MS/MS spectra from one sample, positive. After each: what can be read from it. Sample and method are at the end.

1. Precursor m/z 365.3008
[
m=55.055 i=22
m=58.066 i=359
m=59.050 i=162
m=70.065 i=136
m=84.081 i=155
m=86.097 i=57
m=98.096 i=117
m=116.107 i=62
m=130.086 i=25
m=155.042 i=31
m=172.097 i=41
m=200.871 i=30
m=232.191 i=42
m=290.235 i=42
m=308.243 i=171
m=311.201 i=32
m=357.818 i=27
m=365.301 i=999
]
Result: Tentative composition C18H41N2O5+. (p = 0.51). Elutes at 2.4 min.
Annotated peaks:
  365.301 precursor
  308.243 C15H34NO5+ (loss of C3H7N)
  232.191 C12H26NO3+ (loss of C6H15NO2)
  172.097 C8H14NO3+ (loss of C10H27NO2)
  130.086 C6H12NO2+
  116.107 C6H14NO+
  98.096 C6H12N+
  86.097 C5H12N+
  84.081 C5H10N+
  70.065 C4H8N+
  59.050 C3H7O+
  58.066 C3H8N+
  55.055 C4H7+

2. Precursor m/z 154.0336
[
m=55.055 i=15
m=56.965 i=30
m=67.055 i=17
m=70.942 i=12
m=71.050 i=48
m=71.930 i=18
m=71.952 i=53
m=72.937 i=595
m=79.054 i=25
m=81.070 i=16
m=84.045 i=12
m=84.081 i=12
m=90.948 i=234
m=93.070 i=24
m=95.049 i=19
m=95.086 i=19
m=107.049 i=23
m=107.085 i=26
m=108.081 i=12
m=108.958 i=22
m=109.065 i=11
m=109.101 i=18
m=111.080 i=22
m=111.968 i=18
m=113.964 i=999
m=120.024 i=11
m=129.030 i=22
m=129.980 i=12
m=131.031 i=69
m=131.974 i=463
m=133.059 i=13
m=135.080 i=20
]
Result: Likely inorganic or metal-containing ion. (p = 0.80). Elutes at 2.3 min.

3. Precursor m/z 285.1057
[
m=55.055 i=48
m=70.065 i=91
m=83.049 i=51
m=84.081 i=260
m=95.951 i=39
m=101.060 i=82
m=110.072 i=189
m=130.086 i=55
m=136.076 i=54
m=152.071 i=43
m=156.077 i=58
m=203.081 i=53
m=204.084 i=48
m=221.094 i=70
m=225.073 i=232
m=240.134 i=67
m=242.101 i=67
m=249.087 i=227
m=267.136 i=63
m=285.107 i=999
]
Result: Neutral losses: HNCO to 242.101. Low-mass fragments fit 130.086 C6H12NO2+, 101.060 C5H9O2+, 84.081 C5H10N+, 83.049 C5H7O+, 70.065 C4H8N+, 55.055 C4H7+. Often a marker: 84.081 (lysine or pipecolate immonium), 70.065 (proline immonium); isomers are possible. Formula: undetermined. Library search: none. Elutes at 0.7 min.

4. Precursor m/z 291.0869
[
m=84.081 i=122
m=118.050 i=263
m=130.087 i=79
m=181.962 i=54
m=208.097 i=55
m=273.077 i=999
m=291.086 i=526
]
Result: Neutral losses: H2O to 273.077. Low-mass fragments fit 130.087 C6H12NO2+, 118.050 C4H8NO3+, 84.081 C5H10N+. Ranked ion formulas (unconfirmed): C13H17ClN2NaO2+, score 0.16. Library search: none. Elutes at 1.1 min.

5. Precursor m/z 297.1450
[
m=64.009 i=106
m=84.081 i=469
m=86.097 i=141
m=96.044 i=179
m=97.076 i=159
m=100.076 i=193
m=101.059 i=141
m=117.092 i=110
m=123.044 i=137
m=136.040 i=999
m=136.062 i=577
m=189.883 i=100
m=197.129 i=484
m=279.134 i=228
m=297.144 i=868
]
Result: Neutral losses: H2O to 279.134. Low-mass fragments fit 136.062 C5H6N5+, 123.044 C7H7O2+, 100.076 C5H10NO+, 97.076 C5H9N2+, 96.044 C5H6NO+, 86.097 C5H12N+, 84.081 C5H10N+. Often a marker: 136.062 (protonated adenine), 84.081 (lysine or pipecolate immonium); isomers are possible. Formula: undetermined. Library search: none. Elutes at 1.2 min.

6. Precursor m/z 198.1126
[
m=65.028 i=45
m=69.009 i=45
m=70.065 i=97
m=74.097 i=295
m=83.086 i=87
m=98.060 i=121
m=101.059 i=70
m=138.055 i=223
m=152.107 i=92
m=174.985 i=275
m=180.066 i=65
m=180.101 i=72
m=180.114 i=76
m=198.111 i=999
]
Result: Neutral losses: CH2O2 to 152.107. Low-mass fragments fit 152.107 C9H14NO+, 138.055 C7H8NO2+, 98.060 C5H8NO+, 83.086 C6H11+, 74.097 C4H12N+, 70.065 C4H8N+. Often a marker: 70.065 (proline immonium); isomers are possible. Formula: undetermined. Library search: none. Elutes at 1.0 min.

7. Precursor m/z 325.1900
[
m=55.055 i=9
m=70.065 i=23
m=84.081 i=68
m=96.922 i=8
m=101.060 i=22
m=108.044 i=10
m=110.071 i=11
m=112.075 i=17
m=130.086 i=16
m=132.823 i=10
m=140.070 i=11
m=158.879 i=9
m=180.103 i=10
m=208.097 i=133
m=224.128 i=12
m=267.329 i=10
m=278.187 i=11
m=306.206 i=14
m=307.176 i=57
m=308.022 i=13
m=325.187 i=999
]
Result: Low-mass fragments fit 130.086 C6H12NO2+, 108.044 C6H6NO+, 101.060 C5H9O2+, 84.081 C5H10N+, 70.065 C4H8N+, 55.055 C4H7+. Often a marker: 84.081 (lysine or pipecolate immonium), 70.065 (proline immonium); isomers are possible. Formula: undetermined. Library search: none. Elutes at 2.2 min.

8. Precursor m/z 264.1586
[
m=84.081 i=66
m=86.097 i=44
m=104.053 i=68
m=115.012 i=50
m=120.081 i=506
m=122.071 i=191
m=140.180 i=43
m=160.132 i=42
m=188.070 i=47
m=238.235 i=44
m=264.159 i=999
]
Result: Low-mass fragments fit 120.081 C8H10N+, 84.081 C5H10N+. Often a marker: 120.081 (phenylalanine immonium); isomers are possible. Formula: undetermined. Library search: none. Elutes at 1.4 min.

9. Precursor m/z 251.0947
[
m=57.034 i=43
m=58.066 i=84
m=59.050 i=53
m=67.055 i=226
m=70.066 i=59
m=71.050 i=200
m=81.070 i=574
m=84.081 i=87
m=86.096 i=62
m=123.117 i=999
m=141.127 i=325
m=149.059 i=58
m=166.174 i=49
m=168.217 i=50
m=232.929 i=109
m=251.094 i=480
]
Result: Low-mass fragments fit 141.127 C9H17O+, 123.117 C9H15+, 86.096 C5H12N+, 84.081 C5H10N+, 81.070 C6H9+, 71.050 C4H7O+, 70.066 C4H8N+, 67.055 C5H7+, 59.050 C3H7O+, 58.066 C3H8N+. Ranked ion formulas (unconfirmed): C10H19O5S+, score 0.38. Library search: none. Elutes at 1.1 min.

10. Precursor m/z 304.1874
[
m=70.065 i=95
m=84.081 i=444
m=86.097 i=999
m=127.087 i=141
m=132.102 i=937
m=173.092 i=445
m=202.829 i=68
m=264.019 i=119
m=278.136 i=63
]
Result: Tentative composition C13H26N3O5+. (p = 0.65). Elutes at 1.9 min.
Annotated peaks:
  173.092 C7H13N2O3+ (loss of C6H13NO2)
  132.102 C6H14NO2+ (loss of C7H12N2O3)
  127.087 C6H11N2O+ (loss of C7H15NO4)
  86.097 C5H12N+
  84.081 C5H10N+
  70.065 C4H8N+

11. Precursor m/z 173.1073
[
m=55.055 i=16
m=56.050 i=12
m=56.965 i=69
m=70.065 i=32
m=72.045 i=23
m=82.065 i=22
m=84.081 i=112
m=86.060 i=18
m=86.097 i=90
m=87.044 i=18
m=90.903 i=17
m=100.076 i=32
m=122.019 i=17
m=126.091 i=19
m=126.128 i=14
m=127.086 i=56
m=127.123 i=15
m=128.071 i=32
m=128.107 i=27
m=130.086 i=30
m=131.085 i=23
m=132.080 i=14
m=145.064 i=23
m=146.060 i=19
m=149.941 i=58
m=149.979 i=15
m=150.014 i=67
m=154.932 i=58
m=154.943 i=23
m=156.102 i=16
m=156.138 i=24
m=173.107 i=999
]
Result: Tentative composition C11H13N2+. Elutes at 0.6 min.

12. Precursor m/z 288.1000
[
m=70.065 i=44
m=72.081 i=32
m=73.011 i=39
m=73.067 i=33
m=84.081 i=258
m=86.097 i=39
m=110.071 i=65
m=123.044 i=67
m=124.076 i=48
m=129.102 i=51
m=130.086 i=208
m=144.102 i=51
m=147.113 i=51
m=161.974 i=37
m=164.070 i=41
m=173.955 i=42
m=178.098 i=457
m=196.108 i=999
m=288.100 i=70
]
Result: Low-mass fragments fit 144.102 C7H14NO2+, 130.086 C6H12NO2+, 123.044 C7H7O2+, 110.071 C5H8N3+, 84.081 C5H10N+. Often a marker: 84.081 (lysine or pipecolate immonium); isomers are possible. Ranked ion formulas (unconfirmed): C11H18N3O4S+, score 0.15. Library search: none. Elutes at 0.8 min.

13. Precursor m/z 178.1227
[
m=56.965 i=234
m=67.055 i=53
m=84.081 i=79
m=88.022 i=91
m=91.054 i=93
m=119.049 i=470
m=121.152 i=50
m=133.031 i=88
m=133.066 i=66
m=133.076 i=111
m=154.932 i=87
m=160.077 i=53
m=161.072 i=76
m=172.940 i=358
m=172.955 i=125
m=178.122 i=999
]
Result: Ion C11H16NO+, likely [M+H]+ of C11H15NO; structure open. Elutes at 0.8 min.

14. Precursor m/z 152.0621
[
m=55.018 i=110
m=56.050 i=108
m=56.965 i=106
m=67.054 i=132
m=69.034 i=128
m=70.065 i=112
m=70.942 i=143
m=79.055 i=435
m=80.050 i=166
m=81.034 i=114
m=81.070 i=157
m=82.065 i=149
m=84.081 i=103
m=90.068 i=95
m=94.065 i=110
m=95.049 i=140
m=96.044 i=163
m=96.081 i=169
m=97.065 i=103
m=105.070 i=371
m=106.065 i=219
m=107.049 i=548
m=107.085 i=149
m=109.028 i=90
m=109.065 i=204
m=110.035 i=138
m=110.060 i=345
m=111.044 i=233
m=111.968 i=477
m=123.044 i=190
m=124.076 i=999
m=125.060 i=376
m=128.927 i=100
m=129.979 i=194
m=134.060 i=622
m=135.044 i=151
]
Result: Formula: undetermined. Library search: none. Elutes at 0.6 min.

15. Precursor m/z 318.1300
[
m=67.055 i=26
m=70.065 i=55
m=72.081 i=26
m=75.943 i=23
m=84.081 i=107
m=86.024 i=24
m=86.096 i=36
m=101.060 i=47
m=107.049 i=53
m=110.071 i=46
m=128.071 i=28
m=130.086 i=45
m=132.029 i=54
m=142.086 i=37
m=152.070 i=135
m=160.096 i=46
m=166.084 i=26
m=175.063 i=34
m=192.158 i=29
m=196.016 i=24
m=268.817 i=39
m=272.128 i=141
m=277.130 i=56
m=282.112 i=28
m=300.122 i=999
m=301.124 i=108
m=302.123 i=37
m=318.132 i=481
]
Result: Low-mass fragments fit 152.070 C8H10NO2+, 107.049 C7H7O+, 84.081 C5H10N+, 70.065 C4H8N+. Formula: undetermined. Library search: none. Elutes at 2.2 min.

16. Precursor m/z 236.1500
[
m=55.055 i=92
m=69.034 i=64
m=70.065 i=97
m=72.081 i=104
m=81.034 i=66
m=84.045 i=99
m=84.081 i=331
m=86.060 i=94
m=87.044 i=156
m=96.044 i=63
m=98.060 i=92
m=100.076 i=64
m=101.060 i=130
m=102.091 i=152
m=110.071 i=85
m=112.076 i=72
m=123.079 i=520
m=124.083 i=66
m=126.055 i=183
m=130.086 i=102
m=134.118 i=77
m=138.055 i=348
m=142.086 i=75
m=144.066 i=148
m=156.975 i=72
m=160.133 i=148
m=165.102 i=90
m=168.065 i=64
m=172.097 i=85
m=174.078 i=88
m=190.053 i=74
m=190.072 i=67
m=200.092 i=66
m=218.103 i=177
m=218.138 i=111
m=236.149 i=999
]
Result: Tentative composition C10H22NO5+. This ion alone may not settle the call. (p = 0.71). Elutes at 0.3 min.
Annotated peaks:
  236.149 precursor
  218.138 C10H20NO4+ (loss of H2O)
  172.097 C8H14NO3+ (loss of C2H8O2)
  160.133 C8H18NO2+ (loss of C2H4O3)
  142.086 C7H12NO2+ (loss of C3H10O3)
  138.055 C7H8NO2+ (loss of C3H14O3)
  134.118 C6H16NO2+ (loss of C4H6O3)
  130.086 C6H12NO2+ (loss of C4H10O3)
  126.055 C6H8NO2+ (loss of C4H14O3)
  112.076 C6H10NO+ (loss of C4H12O4)
  102.091 C5H12NO+ (loss of C5H10O4)
  101.060 C5H9O2+ (loss of C5H13NO3)
  100.076 C5H10NO+ (loss of C5H12O4)
  98.060 C5H8NO+ (loss of C5H14O4)
  96.044 C5H6NO+ (loss of C5H16O4)
  87.044 C4H7O2+ (loss of C6H15NO3)
  86.060 C4H8NO+ (loss of C6H14O4)
  84.081 C5H10N+ (loss of C5H12O5)
  84.045 C4H6NO+ (loss of C6H16O4)
  81.034 C5H5O+ (loss of C5H17NO4)
  72.081 C4H10N+ (loss of C6H12O5)
  70.065 C4H8N+ (loss of C6H14O5)
  69.034 C4H5O+ (loss of C6H17NO4)
  55.055 C4H7+ (loss of C6H15NO5)

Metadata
Species: Mus musculus
Instrument: Q Exactive
Sample metadata: material: stool; method: C18 reverse phase, positive mode, Q Exactive; treatment: BBS (control); time: surgery; sleep: ad libitum; extract: methanol-water (1:1); latitude and longitude as deposited: 42.06 N, 87.67 W; strain: C57BL/6N
Project: ONR Primary - Stool
